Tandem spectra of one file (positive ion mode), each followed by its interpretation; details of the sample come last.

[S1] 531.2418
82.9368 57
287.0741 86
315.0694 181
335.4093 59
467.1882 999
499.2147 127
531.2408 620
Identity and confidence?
Precursor loses CH4O to 499.2147. Candidate ion formulas, none certain: C29H39O7S+, score 0.45. It comes off at 313 s.

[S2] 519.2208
51.9470 11
104.0326 12
167.0559 17 C5H11O6+
190.9105 13
205.8535 13
218.1434 13
233.0786 68 C11H14NaO4+
234.0860 34 C11H15NaO4+•
247.0947 30 C12H16NaO4+
277.1041 52 C13H18NaO5+
291.1198 103 C14H20NaO5+
299.0614 40
307.1162 44 C14H20NaO6+
419.2371 15
444.1754 109 C22H29NaO8+•
489.2090 30 C24H34NaO9+ loss of CH2O
501.3188 20
519.2197 999 precursor
Best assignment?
Best ion formula, uncertain: C25H36NaO10+. A better scan would help confirm this. Confidence 0.72. It comes off at 314 s.

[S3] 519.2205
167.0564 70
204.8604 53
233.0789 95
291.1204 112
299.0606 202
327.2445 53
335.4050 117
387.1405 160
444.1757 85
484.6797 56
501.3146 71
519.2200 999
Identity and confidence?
Best ion formula, uncertain: C25H36NaO10+. A better scan would help confirm this. It comes off at 315 s.

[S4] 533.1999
79.0277 40
247.0569 53 C11H12NaO5+
277.1043 64 C13H18NaO5+
291.1202 102 C14H20NaO5+
291.2387 46
310.9042 51
335.1838 76 C17H28NaO5+
402.9139 46
458.1551 168 C22H27NaO9+•
533.1986 999 precursor
Identity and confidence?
Best ion formula, uncertain: C25H34NaO11+. Confidence 0.73. It comes off at 319 s.

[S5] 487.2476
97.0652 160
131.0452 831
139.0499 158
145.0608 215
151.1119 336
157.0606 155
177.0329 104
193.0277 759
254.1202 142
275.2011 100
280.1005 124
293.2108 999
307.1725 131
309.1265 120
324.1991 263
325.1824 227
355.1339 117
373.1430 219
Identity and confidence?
Candidate ion formulas, none certain: C23H39N2O7S+, score 0.52. The first would be C23H38N2O7S as [M+H]+. Under C23H39N2O7S+: peaks explained: 373.1430 C16H25N2O6S+, 355.1339 C16H23N2O5S+, 325.1824 C18H29O3S+, 324.1991 C18H30NO2S+, 309.1265 C15H21N2O3S+, 307.1725 C18H27O2S+, 293.2108 C18H29O3+, 280.1005 C14H18NO3S+, 275.2011 C18H27O2+, 254.1202 C13H20NO2S+, 157.0606 C6H9N2O3+, 151.1119 C10H15O+, 145.0608 C5H9N2O3+, 139.0499 C6H7N2O2+, 131.0452 C4H7N2O3+, 97.0652 C6H9O+. It comes off at 321 s.

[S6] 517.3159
74.9616 34
99.8984 36
119.0857 42 C9H11+
189.1637 63 C14H21+
195.9082 38
230.1005 44
309.0009 59
331.1929 47
405.2781 41 C28H37O2+
405.8450 42
411.9796 42
435.2917 41 C29H39O3+ loss of CH6O4
453.2977 103
481.2983 68
499.3054 420 C30H43O6+ loss of H2O
517.3149 999 precursor
Best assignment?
Likely formula C30H44O7 ([M+H]+, ion C30H45O7+). Confidence 0.84. It comes off at 322 s.

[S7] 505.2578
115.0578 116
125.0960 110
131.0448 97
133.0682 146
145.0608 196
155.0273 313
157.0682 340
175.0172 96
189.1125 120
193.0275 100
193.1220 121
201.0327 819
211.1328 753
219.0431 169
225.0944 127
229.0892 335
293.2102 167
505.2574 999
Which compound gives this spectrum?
Low-mass fragments fit 145.0608 C5H9N2O3+. Candidate ion formulas, none certain: C23H41N2O8S+, score 0.22. It comes off at 323 s.

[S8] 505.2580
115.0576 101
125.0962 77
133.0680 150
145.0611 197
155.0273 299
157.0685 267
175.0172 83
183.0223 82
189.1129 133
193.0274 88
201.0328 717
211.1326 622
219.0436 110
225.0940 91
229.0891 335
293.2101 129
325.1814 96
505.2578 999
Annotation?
Low-mass fragments fit 145.0611 C5H9N2O3+, 125.0962 C8H13O+. Candidate ion formulas, none certain: C23H41N2O8S+, score 0.19. It comes off at 324 s.

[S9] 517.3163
235.1328 66 C14H19O3+
252.9587 60
435.2899 87 C29H39O3+ loss of CH6O4
457.2940 201 C28H41O5+ loss of C2H4O2
463.2824 72 C30H39O4+ loss of 3 H2O
471.3114 74 C29H43O5+ loss of CH2O2
481.2925 142
499.3055 999 C30H43O6+ loss of H2O
517.3149 260 precursor
Annotation?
Likely Ganoderic acid B, CC(CC(=O)CC(C)C1CC(=O)C2(C)C3=C(C(=O)CC12C)C1(C)CCC(O)C(C)(C)C1CC3O)C(=O)O (C30H44O7, [M+H]+). Likely class: Prenol lipids. Confidence 0.82. It comes off at 325 s.
Ranked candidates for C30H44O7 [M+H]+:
  Ganoderic acid B, CC(CC(=O)CC(C)C1CC(=O)C2(C)C3=C(C(=O)CC12C)C1(C)CCC(O)C(C)(C)C1CC3O)C(=O)O: 82%
  something else: 18%

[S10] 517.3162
417.2767 61
435.2872 91
453.3003 109 C29H41O4+ loss of CH2O2 + H2O
457.2946 337 C28H41O5+ loss of C2H4O2
463.2847 94 C30H39O4+ loss of 3 H2O
469.2962 45 C29H41O5+ loss of CH4O2
471.3126 67 C29H43O5+ loss of CH2O2
481.2943 123 C30H41O5+ loss of 2 H2O
499.3054 999 C30H43O6+ loss of H2O
517.3185 275 precursor
What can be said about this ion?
Likely formula C30H44O7 ([M+H]+, ion C30H45O7+). Confidence 0.81. It comes off at 326 s.

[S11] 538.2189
110.0968 55 C7H12N+
138.0914 276 C8H12NO+
166.0863 999 C9H12NO2+
190.0496 45 C10H8NO3+
204.0654 103 C11H10NO3+
273.1226 46 C15H17N2O3+
278.0666 58 C13H12NO6+
325.1186 170 C18H17N2O4+
335.1013 69 C19H15N2O4+
341.1136 259 C18H17N2O5+
353.1126 341 C19H17N2O5+
460.1859 60 C26H26N3O5+ loss of C2H6O3
464.1818 49 C25H26N3O6+ loss of C3H6O2
465.1881 100 C25H27N3O6+•
478.1997 83
488.1862 92
506.1933 400 C27H28N3O7+ loss of CH4O
538.2163 63 precursor
Best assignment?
Likely formula C28H31N3O8 ([M+H]+, ion C28H32N3O8+). Confidence 0.82. It comes off at 326 s.

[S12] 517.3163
435.2903 100 C29H39O3+ loss of CH6O4
453.3004 89 C29H41O4+ loss of CH2O2 + H2O
457.2946 163 C28H41O5+ loss of C2H4O2
463.2842 55 C30H39O4+ loss of 3 H2O
469.2945 46 C29H41O5+ loss of CH4O2
471.3097 43 C29H43O5+ loss of CH2O2
481.2924 97
499.3055 999 C30H43O6+ loss of H2O
517.3168 386 precursor
What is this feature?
Likely formula C30H44O7 ([M+H]+, ion C30H45O7+). Confidence 0.82. It comes off at 326 s.

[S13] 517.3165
435.2897 44 C29H39O3+ loss of CH6O4
453.3017 68 C29H41O4+ loss of CH2O2 + H2O
457.2935 72 C28H41O5+ loss of C2H4O2
463.2839 43 C30H39O4+ loss of 3 H2O
481.2910 102
499.3053 999 C30H43O6+ loss of H2O
517.3197 306 precursor
Which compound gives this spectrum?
Likely Ganoderic acid B, CC(CC(=O)CC(C)C1CC(=O)C2(C)C3=C(C(=O)CC12C)C1(C)CCC(O)C(C)(C)C1CC3O)C(=O)O (C30H44O7, [M+H]+). Likely class: Prenol lipids. Confidence 0.82. It comes off at 327 s.
Ranked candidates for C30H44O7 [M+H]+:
  Ganoderic acid B, CC(CC(=O)CC(C)C1CC(=O)C2(C)C3=C(C(=O)CC12C)C1(C)CCC(O)C(C)(C)C1CC3O)C(=O)O: 82%
  something else: 18%

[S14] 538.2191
82.9363 87
94.0133 57 CH4NO4+
138.0912 203 C8H12NO+
166.0859 999 C9H12NO2+
204.0654 91 C11H10NO3+
231.7626 69
301.0990 63 C19H13N2O2+
310.8816 63
325.1183 199 C18H17N2O4+
335.1029 68 C19H15N2O4+
341.1152 203 C18H17N2O5+
353.1125 386 C19H17N2O5+
389.2265 67
465.1896 130
478.2002 88
506.1910 452 C27H28N3O7+ loss of CH4O
Annotation?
Likely formula C28H31N3O8 ([M+H]+, ion C28H32N3O8+). Confidence 0.79. It comes off at 327 s.

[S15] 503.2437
113.0423 116
131.0452 314
145.0607 188
155.0271 316
177.0329 335
193.0280 486
194.0357 112
201.0328 999
211.1328 151 C12H19O3+
219.0434 161
223.1333 131 C13H19O3+
291.1959 188
299.1057 135
317.1162 347
322.1838 145
400.2173 198
467.2205 192
503.2418 170 precursor
Annotation?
Best ion formula, uncertain: C22H40NaO11+. Another ion of the same compound would help confirm this. Confidence 0.52. It comes off at 329 s.

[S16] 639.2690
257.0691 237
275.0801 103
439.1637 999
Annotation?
Candidate ion formulas, none certain: C23H44N4NaO15+, score 0.13. It comes off at 329 s.

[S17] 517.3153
95.0859 63 C7H11+
133.1012 47 C10H13+
173.1325 56 C13H17+
185.1310 52
189.1641 96 C14H21+
191.1429 157 C13H19O+
205.1607 40
233.1537 96 C15H21O2+
248.8907 45
435.2903 91 C29H39O3+ loss of CH6O4
453.3011 57 C29H41O4+ loss of CH2O2 + H2O
463.2826 186 C30H39O4+ loss of 3 H2O
471.3083 41
481.2982 190
499.3060 999 C30H43O6+ loss of H2O
517.3180 763 precursor
Which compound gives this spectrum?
Likely formula C30H44O7 ([M+H]+, ion C30H45O7+). Confidence 0.79. It comes off at 329 s.

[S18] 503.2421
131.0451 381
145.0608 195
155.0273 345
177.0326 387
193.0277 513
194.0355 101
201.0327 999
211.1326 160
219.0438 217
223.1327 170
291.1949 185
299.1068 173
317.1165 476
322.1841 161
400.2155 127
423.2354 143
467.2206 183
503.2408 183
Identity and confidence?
Precursor loses 2 H2O to 467.2206. Low-mass fragments fit 145.0608 C5H9N2O3+. Candidate ion formulas, none certain: C23H39N2O8S+, score 0.42. It comes off at 329 s.

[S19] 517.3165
219.1369 48
233.1528 102 C15H21O2+
265.1437 63 C15H21O4+
360.2479 53
381.9230 54
435.1024 122
435.2904 79 C29H39O3+ loss of CH6O4
453.3000 88 C29H41O4+ loss of CH2O2 + H2O
471.3096 84 C29H43O5+ loss of CH2O2
481.2958 137 C30H41O5+ loss of 2 H2O
499.3058 561 C30H43O6+ loss of H2O
517.3165 999 precursor
Best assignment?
Likely formula C30H44O7 ([M+H]+, ion C30H45O7+). Confidence 0.81. It comes off at 331 s.

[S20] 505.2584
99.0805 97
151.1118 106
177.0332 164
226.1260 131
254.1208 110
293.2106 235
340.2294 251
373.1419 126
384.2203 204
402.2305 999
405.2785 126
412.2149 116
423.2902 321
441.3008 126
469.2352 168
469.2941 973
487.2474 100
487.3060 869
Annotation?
Low-mass fragments fit 99.0805 C6H11O+. It comes off at 334 s.

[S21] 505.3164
139.1113 61 C9H15O+
293.2108 135 C18H29O3+
340.2299 121
355.1331 55
373.1386 82
384.2215 85
394.2054 50
402.2307 583
405.2749 78
412.2148 138
423.2891 188 C28H39O3+ loss of CH6O4
441.3004 59 C28H41O4+ loss of CH2O2 + H2O
451.2782 76
469.2367 123
469.2944 975 C29H41O5+ loss of 2 H2O
487.2456 146
487.3061 999 C29H43O6+ loss of H2O
505.3236 171
What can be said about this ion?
Best ion formula, uncertain: C29H45O7+. Confidence 0.81. It comes off at 335 s.

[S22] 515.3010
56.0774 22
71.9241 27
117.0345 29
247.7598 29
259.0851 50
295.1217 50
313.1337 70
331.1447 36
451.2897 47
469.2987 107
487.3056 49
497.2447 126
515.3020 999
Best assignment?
Composition C30H43O7+; not identified further. A better scan would help confirm this. It comes off at 339 s.

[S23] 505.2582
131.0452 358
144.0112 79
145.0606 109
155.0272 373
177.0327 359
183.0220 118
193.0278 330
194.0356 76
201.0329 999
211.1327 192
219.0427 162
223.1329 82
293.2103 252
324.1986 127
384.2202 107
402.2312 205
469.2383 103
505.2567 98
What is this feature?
Precursor loses 2 H2O to 469.2383. Low-mass fragments fit 145.0606 C5H9N2O3+. Candidate ion formulas, none certain: C23H41N2O8S+, score 0.19. It comes off at 343 s.

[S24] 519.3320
54.9964 41
123.0116 44
299.0627 160
335.4007 55
376.6604 49
437.3079 49
455.3130 65
483.3045 49
501.3214 999 C30H45O6+ loss of H2O
519.3313 74 precursor
What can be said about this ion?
Best ion formula, uncertain: C30H47O7+. Confidence 0.69. It comes off at 343 s.

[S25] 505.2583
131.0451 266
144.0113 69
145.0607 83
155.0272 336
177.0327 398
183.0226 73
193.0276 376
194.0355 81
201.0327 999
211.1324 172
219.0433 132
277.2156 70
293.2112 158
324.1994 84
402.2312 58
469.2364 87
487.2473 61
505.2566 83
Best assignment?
Low-mass fragments fit 145.0607 C5H9N2O3+. Candidate ion formulas, none certain: C23H41N2O8S+, score 0.18. It comes off at 344 s.

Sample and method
Species: Theobroma cacao
Instrument: Orbitrap Fusion
Sample: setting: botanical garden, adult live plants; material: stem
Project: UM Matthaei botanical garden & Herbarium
Tags: Plant peptides
